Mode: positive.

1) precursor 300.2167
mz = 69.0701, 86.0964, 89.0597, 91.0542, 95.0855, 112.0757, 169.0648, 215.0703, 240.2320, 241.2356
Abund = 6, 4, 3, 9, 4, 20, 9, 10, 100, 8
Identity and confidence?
Best ion formula, uncertain: C16H30NO4+. Confidence 0.64. Eluted at 4.2 min.
Peak assignments: 91.0542: C7H7+ | 69.0701: C5H9+

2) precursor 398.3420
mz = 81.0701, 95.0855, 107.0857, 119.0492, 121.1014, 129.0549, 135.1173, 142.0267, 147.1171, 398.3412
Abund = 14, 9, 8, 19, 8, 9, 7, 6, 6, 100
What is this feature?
Best ion formula, uncertain: C27H44NO+. Confidence 0.68. Eluted at 4.2 min.
Ranked candidates for C27H43NO [M+H]+: Solanidine, CC1CCC2C(C)C3C(CC4C5CC=C6CC(O)CCC6(C)C5CCC43C)N2C1 (26%) | CCC1C=C2CC(OC)CCC2(C)C2CCC3(C)C(C4CCNCC4)=CCC3C12 (3%) | CCC1=C(C2CCNC2)C2(C)CCC3C(C(CC)C=C4CC(O)CCC43C)C2C1 (3%) | other (68%)
Peak assignments: 398.3412: precursor | 147.1171: C11H15+ | 135.1173: C10H15+ | 121.1014: C9H13+ | 119.0492: C8H7O+ | 107.0857: C8H11+ | 95.0855: C7H11+ | 81.0701: C6H9+

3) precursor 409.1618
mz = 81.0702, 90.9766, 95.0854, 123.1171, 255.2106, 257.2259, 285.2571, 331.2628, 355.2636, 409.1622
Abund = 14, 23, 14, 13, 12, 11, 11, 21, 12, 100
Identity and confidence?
Best ion formula, uncertain: C22H26NaO6+. Eluted at 4.3 min.

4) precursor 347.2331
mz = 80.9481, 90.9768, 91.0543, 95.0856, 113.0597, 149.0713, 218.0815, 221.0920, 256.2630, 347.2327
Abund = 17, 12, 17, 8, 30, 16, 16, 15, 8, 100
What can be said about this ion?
Best ion formula, uncertain: C20H31N2O3+. Confidence 0.59. Eluted at 4.3 min.
Ranked candidates for C20H27NO3 [M+NH4]+: Trilostane, CC12CCC3C(CCC45OC4C(=O)C(C#N)CC35C)C1CCC2O (14%) | other (86%)
Peak assignments: 347.2327: precursor | 221.0920: C11H13N2O3+ | 218.0815: C12H12NO3+ | 149.0713: C8H9N2O+ | 113.0597: C6H9O2+ | 95.0856: C7H11+ | 91.0543: C7H7+

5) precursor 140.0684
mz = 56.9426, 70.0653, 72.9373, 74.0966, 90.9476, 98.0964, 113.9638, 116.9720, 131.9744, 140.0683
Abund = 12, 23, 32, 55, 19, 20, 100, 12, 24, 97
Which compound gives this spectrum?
Small ions: 70.0653 C4H8N+. Possible markers: 70.0653 (proline immonium). No confident formula. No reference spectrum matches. Eluted at 4.3 min.

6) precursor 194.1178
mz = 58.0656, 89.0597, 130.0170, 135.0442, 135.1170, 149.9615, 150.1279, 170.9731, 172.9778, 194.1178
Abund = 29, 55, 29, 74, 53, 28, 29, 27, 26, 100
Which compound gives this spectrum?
Best ion formula, uncertain: C11H16NO2+. This scan alone may not settle the call. Confidence 0.74. Eluted at 4.4 min.
Peak assignments: 194.1178: precursor | 150.1279: C10H16N+ (CO2 lost) | 135.1170: C10H15+ (CHNO2 lost) | 135.0442: C8H7O2+ (C3H9N lost) | 58.0656: C3H8N+

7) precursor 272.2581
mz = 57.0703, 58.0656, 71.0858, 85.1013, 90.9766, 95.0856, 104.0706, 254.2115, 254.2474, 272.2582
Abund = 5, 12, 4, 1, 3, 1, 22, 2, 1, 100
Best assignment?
Likely 2-(Dodecyldimethylammonio)acetate, CCCCCCCCCCCC[N+](C)(C)CC(=O)[O-] or a close isomer (C16H33NO2, [M+H]+). Confidence 0.81. Eluted at 4.4 min.
Ranked candidates for C16H33NO2 [M+H]+: 2-(Dodecyldimethylammonio)acetate, CCCCCCCCCCCC[N+](C)(C)CC(=O)[O-] (81%) | other (19%)
Peak assignments: 272.2582: precursor | 254.2474: C16H32NO+ (H2O lost) | 104.0706: C4H10NO2+ | 95.0856: C7H11+ | 85.1013: C6H13+ | 71.0858: C5H11+ | 58.0656: C3H8N+ | 57.0703: C4H9+

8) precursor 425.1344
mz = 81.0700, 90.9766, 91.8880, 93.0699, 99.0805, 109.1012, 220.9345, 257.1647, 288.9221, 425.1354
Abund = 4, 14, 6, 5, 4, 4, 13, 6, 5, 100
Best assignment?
Best ion formula, uncertain: C22H26KO6+. This ion alone may not settle the call. Eluted at 4.4 min.

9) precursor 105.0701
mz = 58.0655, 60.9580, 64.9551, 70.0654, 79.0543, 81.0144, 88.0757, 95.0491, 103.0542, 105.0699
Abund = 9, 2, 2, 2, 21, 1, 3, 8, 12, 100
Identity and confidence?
Composition C8H9+; not identified further. Eluted at 4.5 min.

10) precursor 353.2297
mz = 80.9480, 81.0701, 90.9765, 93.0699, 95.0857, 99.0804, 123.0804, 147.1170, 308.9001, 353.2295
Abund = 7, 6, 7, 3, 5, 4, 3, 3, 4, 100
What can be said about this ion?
Likely formula C18H34O5 ([M+Na]+, ion C18H34NaO5+). This scan alone may not settle the call. Confidence 0.75. Eluted at 4.5 min.
Peak assignments: 353.2295: precursor | 147.1170: C11H15+ | 123.0804: C8H11O+ | 99.0804: C6H11O+ | 95.0857: C7H11+ | 93.0699: C7H9+ | 81.0701: C6H9+

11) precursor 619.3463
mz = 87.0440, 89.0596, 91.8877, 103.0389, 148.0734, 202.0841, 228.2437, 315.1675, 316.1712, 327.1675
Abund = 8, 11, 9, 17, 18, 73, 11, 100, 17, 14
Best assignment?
Likely Stercobilinogen, CCC1C(=O)NC(Cc2[nH]c(Cc3[nH]c(CC4NC(=O)C(C)C4CC)c(C)c3CCC(=O)O)c(CCC(=O)O)c2C)C1C (C33H48N4O6, [M+Na]+). Confidence 0.73. Eluted at 4.5 min.
Ranked candidates for C33H48N4O6 [M+Na]+: Stercobilinogen, CCC1C(=O)NC(Cc2[nH]c(Cc3[nH]c(CC4NC(=O)C(C)C4CC)c(C)c3CCC(=O)O)c(CCC(=O)O)c2C)C1C (73%) | other (27%)
Peak assignments: 228.2437: C13H30N3+ | 202.0841: C10H13NNaO2+ | 148.0734: C7H11NNaO+ | 103.0389: C4H7O3+ | 87.0440: C4H7O2+

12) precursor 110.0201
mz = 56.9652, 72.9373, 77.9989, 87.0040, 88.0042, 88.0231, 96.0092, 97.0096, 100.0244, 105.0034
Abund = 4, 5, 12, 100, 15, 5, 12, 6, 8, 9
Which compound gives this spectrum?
Reads as magnesium adduct ion (MgC2H4N3O+). This scan alone may not settle the call. Confidence 0.89. Eluted at 4.5 min.

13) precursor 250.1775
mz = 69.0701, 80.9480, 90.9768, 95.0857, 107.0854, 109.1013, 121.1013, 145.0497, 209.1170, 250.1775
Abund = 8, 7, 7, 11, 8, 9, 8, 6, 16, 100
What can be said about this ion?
Composition C13H25NNaO2+; not identified further. This ion alone may not settle the call. Eluted at 4.5 min.

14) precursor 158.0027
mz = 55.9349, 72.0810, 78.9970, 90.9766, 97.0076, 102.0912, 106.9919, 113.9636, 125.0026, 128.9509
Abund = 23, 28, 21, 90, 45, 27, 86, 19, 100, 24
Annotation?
No confident formula. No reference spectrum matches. Eluted at 4.5 min.

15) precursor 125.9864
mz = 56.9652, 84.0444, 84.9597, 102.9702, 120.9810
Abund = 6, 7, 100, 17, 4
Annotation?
Reads as calcium adduct ion (CaC3H4NO2+). Confidence 0.65. Eluted at 4.5 min.

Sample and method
Source: Homo sapiens
Acquired on: Q Exactive
Clinical group: schizophrenia
Material: stool
Method: positive mode, Q Exactive
Data set: Schizophrenia and aging study
